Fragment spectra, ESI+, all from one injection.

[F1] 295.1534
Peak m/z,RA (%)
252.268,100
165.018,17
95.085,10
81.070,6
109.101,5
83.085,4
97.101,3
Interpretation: C16H23O5+; most likely C16H22O5 as [M+H]+. No structure assigned. Some main peaks are unassigned, so the spectrum may be mixed. Retention time: 11.0 min.

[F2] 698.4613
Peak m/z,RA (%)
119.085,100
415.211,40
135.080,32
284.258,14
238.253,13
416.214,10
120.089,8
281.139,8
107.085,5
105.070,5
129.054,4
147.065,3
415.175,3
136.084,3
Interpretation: Low-mass fragments fit 119.085 C9H11+, 107.085 C8H11+, 105.070 C8H9+. Retention time: 10.4 min.

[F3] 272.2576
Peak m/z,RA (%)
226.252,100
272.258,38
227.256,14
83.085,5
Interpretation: Tentatively 2-aminohexadecanoic acid, CCCCCCCCCCCCCCC(N)C(=O)O or a related isomer (C16H33NO2, [M+H]+). Class: Carboxylic acids and derivatives. Retention time: 11.0 min.
Fragment ions: m/z 272.258 precursor; m/z 226.252 C15H32N+; m/z 83.085 C6H11+
Chance of each structure for C16H33NO2 [M+H]+: 2-aminohexadecanoic acid, CCCCCCCCCCCCCCC(N)C(=O)O: 53%; not listed: 47%

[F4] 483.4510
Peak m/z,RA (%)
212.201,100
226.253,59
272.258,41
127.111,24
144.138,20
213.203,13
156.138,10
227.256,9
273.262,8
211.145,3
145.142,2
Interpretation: Ion formula probably C29H59N2O3+. Class: Carboxylic acids and derivatives. Retention time: 10.5 min.
Fragment ions: m/z 272.258 C16H34NO2+; m/z 226.253 C15H32N+; m/z 212.201 C13H26NO+; m/z 156.138 C9H18NO+; m/z 144.138 C8H18NO+; m/z 127.111 C8H15O+

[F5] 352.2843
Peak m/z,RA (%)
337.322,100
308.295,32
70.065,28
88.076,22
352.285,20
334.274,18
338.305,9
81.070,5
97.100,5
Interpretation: Neutral losses: H2O to 334.274, CO2 to 308.295. Low-mass fragments fit 88.076 C4H10NO+, 81.070 C6H9+, 70.065 C4H8N+. Often a marker: 70.065 (proline immonium); isomers are possible. Retention time: 11.1 min.

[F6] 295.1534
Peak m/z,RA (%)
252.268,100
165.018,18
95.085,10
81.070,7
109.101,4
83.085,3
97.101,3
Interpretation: C16H23O5+; most likely C16H22O5 as [M+H]+. No structure assigned. Some main peaks are unassigned, so the spectrum may be mixed. Retention time: 11.0 min.

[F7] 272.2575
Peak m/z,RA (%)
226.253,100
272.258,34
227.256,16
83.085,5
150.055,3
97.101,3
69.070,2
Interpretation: Tentatively 2-aminohexadecanoic acid, CCCCCCCCCCCCCCC(N)C(=O)O or a related isomer (C16H33NO2, [M+H]+). Class: Carboxylic acids and derivatives. Retention time: 10.7 min.
Fragment ions: m/z 272.258 precursor; m/z 226.253 C15H32N+; m/z 83.085 C6H11+
Chance of each structure for C16H33NO2 [M+H]+: 2-aminohexadecanoic acid, CCCCCCCCCCCCCCC(N)C(=O)O: 53%; not listed: 47%

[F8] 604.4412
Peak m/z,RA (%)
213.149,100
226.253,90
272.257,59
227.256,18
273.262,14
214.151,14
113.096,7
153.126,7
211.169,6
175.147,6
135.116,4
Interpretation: Candidate ion formulas, none certain: C32H62NO9+ (77% of fragment height). Assuming C32H62NO9+: peaks explained: 272.257 C16H34NO2+, 226.253 C15H32N+, 213.149 C12H21O3+, 211.169 C13H23O2+, 175.147 C13H19+, 153.126 C10H17O+, 135.116 C10H15+, 113.096 C7H13O+. Retention time: 10.5 min.

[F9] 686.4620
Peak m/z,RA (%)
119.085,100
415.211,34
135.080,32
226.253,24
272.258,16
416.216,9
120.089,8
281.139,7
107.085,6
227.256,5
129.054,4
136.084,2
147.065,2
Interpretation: Low-mass fragments fit 119.085 C9H11+, 107.085 C8H11+. Retention time: 10.7 min.

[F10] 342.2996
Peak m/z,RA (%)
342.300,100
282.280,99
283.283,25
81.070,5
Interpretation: C20H40NO3+; most likely C20H39NO3 as [M+H]+. No structure assigned. Retention time: 10.9 min.
Fragment ions: m/z 342.300 precursor; m/z 282.280 C18H36NO+; m/z 81.070 C6H9+

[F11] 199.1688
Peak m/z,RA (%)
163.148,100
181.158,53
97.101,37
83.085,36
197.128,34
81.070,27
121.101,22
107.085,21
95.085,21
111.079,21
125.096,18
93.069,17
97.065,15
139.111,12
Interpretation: [M+H]+ of C12H22O2, probably 5-Dodecanolide, CCCCCCCC1CCCC(=O)O1. Class: Lactones. Retention time: 11.6 min.
Fragment ions: m/z 181.158 C12H21O+; m/z 163.148 C12H19+; m/z 139.111 C9H15O+; m/z 125.096 C8H13O+; m/z 121.101 C9H13+; m/z 111.079 C7H11O+; m/z 107.085 C8H11+; m/z 97.101 C7H13+; m/z 97.065 C6H9O+; m/z 95.085 C7H11+; m/z 93.069 C7H9+; m/z 83.085 C6H11+; m/z 81.070 C6H9+
Chance of each structure for C12H22O2 [M+H]+: 5-Dodecanolide, CCCCCCCC1CCCC(=O)O1: 71%; gamma-Dodecalactone, CCCCCCCCC1CCC(=O)O1: 5%; 7-Hexyloxepan-2-one, CCCCCCC1CCCCC(=O)O1: 5%; not listed: 19%

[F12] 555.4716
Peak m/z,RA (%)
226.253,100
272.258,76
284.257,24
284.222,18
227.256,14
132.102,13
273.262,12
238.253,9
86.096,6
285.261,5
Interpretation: Candidate ion formulas, none certain: C32H63N2O5+ (79% of fragment height). Assuming C32H63N2O5+: fragment formulas: 284.257 C17H34NO2+, 284.222 C16H30NO3+, 272.258 C16H34NO2+, 238.253 C16H32N+, 226.253 C15H32N+, 132.102 C6H14NO2+, 86.096 C5H12N+. Retention time: 10.5 min.

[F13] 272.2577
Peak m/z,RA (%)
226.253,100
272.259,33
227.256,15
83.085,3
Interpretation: Tentatively 2-aminohexadecanoic acid, CCCCCCCCCCCCCCC(N)C(=O)O or a related isomer (C16H33NO2, [M+H]+). Class: Carboxylic acids and derivatives. Retention time: 10.9 min.
Fragment ions: m/z 272.259 precursor; m/z 226.253 C15H32N+
Chance of each structure for C16H33NO2 [M+H]+: 2-aminohexadecanoic acid, CCCCCCCCCCCCCCC(N)C(=O)O: 53%; not listed: 47%

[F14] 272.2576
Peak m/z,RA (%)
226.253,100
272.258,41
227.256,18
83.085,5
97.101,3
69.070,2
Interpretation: Tentatively 2-aminohexadecanoic acid, CCCCCCCCCCCCCCC(N)C(=O)O or a related isomer (C16H33NO2, [M+H]+). Class: Carboxylic acids and derivatives. Retention time: 10.7 min.
Fragment ions: m/z 272.258 precursor; m/z 226.253 C15H32N+; m/z 83.085 C6H11+
Chance of each structure for C16H33NO2 [M+H]+: 2-aminohexadecanoic acid, CCCCCCCCCCCCCCC(N)C(=O)O: 53%; not listed: 47%

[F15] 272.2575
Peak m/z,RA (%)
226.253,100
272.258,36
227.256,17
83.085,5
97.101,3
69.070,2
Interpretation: Tentatively 2-aminohexadecanoic acid, CCCCCCCCCCCCCCC(N)C(=O)O or a related isomer (C16H33NO2, [M+H]+). Class: Carboxylic acids and derivatives. Retention time: 10.7 min.
Fragment ions: m/z 272.258 precursor; m/z 226.253 C15H32N+; m/z 83.085 C6H11+
Chance of each structure for C16H33NO2 [M+H]+: 2-aminohexadecanoic acid, CCCCCCCCCCCCCCC(N)C(=O)O: 53%; not listed: 47%

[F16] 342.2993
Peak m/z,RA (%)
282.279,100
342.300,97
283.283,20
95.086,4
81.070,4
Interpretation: C20H40NO3+; most likely C20H39NO3 as [M+H]+. No structure assigned. Retention time: 10.9 min.
Fragment ions: m/z 342.300 precursor; m/z 282.279 C18H36NO+; m/z 95.086 C7H11+

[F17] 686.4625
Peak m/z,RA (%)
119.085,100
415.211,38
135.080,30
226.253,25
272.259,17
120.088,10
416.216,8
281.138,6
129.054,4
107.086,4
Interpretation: Candidate ion formulas, none certain: C40H64NO8+ (93% of fragment height). Low-mass fragments fit 119.085 C9H11+. Retention time: 10.5 min.

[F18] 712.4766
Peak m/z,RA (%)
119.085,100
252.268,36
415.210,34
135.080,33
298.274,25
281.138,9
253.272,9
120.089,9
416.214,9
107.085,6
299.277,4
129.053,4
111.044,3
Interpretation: Low-mass fragments fit 119.085 C9H11+, 107.085 C8H11+. Retention time: 11.0 min.

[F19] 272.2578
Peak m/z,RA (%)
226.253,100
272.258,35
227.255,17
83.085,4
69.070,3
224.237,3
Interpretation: Tentatively 2-aminohexadecanoic acid, CCCCCCCCCCCCCCC(N)C(=O)O or a related isomer (C16H33NO2, [M+H]+). Class: Carboxylic acids and derivatives. Retention time: 10.9 min.
Fragment ions: m/z 272.258 precursor; m/z 226.253 C15H32N+
Chance of each structure for C16H33NO2 [M+H]+: 2-aminohexadecanoic acid, CCCCCCCCCCCCCCC(N)C(=O)O: 53%; not listed: 47%

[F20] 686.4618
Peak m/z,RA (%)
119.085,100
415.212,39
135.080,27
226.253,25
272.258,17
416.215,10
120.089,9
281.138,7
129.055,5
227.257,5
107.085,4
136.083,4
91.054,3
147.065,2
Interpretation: Low-mass fragments fit 129.055 C6H9O3+, 119.085 C9H11+. Retention time: 10.5 min.

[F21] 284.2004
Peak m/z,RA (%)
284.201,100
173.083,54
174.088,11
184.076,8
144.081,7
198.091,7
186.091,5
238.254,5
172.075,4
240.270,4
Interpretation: Tentatively 3-methyl-2-[(E)-non-2-enyl]-1H-quinolin-4-one, CCCCCCC=CCc1[nH]c2ccccc2c(=O)c1C (C19H25NO, [M+H]+). Class: Quinolines and derivatives. Retention time: 11.1 min.
Fragment ions: m/z 284.201 precursor; m/z 198.091 C13H12NO+; m/z 186.091 C12H12NO+; m/z 184.076 C12H10NO+; m/z 173.083 C11H11NO+•; m/z 172.075 C11H10NO+; m/z 144.081 C10H10N+
Chance of each structure for C19H25NO [M+H]+: 3-methyl-2-[(E)-non-2-enyl]-1H-quinolin-4-one, CCCCCCC=CCc1[nH]c2ccccc2c(=O)c1C: 60%; 2-methyl-3-[(Z)-non-2-enyl]-1H-quinolin-4-one, CCCCCCC=CCc1c(C)[nH]c2ccccc2c1=O: 6%; not listed: 34%

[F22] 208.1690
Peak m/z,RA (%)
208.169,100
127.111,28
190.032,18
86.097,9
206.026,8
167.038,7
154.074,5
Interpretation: Ion formula probably C13H22NO+. Retention time: 10.8 min.

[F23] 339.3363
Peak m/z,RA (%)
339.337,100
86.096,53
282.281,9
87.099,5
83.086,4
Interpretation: Ion formula probably C21H43N2O+. Retention time: 10.9 min.
Fragment ions: m/z 339.337 precursor; m/z 282.281 C18H36NO+; m/z 86.096 C5H12N+; m/z 83.086 C6H11+

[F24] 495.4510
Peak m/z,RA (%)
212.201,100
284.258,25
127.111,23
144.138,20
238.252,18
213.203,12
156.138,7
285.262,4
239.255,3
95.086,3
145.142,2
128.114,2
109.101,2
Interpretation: Ion formula probably C30H59N2O3+. Retention time: 10.4 min.
Fragment ions: m/z 284.258 C17H34NO2+; m/z 238.252 C16H32N+; m/z 212.201 C13H26NO+; m/z 156.138 C9H18NO+; m/z 144.138 C8H18NO+; m/z 127.111 C8H15O+

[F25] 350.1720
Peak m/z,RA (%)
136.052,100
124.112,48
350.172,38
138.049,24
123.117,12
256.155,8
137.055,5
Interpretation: Ion formula probably C20H25NNaO3+. This ion alone may not settle the call. Retention time: 11.5 min.
Fragment ions: m/z 350.172 precursor; m/z 136.052 C8H8O2+•; m/z 124.112 C8H14N+; m/z 123.117 C9H15+

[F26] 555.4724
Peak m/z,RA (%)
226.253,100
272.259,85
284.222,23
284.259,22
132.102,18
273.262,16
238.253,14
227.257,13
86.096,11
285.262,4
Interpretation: Candidate ion formulas, none certain: C32H63N2O5+ (81% of fragment height). Assuming C32H63N2O5+: fragments: 284.259 C17H34NO2+, 284.222 C16H30NO3+, 272.259 C16H34NO2+, 238.253 C16H32N+, 226.253 C15H32N+, 132.102 C6H14NO2+, 86.096 C5H12N+. Retention time: 10.5 min.

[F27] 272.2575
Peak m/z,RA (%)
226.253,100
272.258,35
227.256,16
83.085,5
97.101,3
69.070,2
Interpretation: Tentatively 2-aminohexadecanoic acid, CCCCCCCCCCCCCCC(N)C(=O)O or a related isomer (C16H33NO2, [M+H]+). Class: Carboxylic acids and derivatives. Retention time: 10.4 min.
Fragment ions: m/z 272.258 precursor; m/z 226.253 C15H32N+; m/z 83.085 C6H11+
Chance of each structure for C16H33NO2 [M+H]+: 2-aminohexadecanoic acid, CCCCCCCCCCCCCCC(N)C(=O)O: 53%; not listed: 47%

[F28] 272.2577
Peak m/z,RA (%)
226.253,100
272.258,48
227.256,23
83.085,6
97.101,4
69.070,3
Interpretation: Tentatively 2-aminohexadecanoic acid, CCCCCCCCCCCCCCC(N)C(=O)O or a related isomer (C16H33NO2, [M+H]+). Class: Carboxylic acids and derivatives. Retention time: 10.4 min.
Fragment ions: m/z 272.258 precursor; m/z 226.253 C15H32N+; m/z 83.085 C6H11+
Chance of each structure for C16H33NO2 [M+H]+: 2-aminohexadecanoic acid, CCCCCCCCCCCCCCC(N)C(=O)O: 53%; not listed: 47%

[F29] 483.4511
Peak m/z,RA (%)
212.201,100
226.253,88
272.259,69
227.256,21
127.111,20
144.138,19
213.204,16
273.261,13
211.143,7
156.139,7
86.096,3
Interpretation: Ion formula probably C29H59N2O3+. Class: Carboxylic acids and derivatives. Retention time: 10.5 min.
Fragment ions: m/z 272.259 C16H34NO2+; m/z 226.253 C15H32N+; m/z 212.201 C13H26NO+; m/z 211.143 C11H19N2O2+; m/z 156.139 C9H18NO+; m/z 144.138 C8H18NO+; m/z 127.111 C8H15O+

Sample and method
Sample origin: Burkholderia
Mass spectrometer: impact
Sample metadata: strain: Burkholderia cenocepacia K56-2; extract: ethyl acetate; time: 48 h; medium: LB
Title: Burkholderia trimethoprim LB
Repository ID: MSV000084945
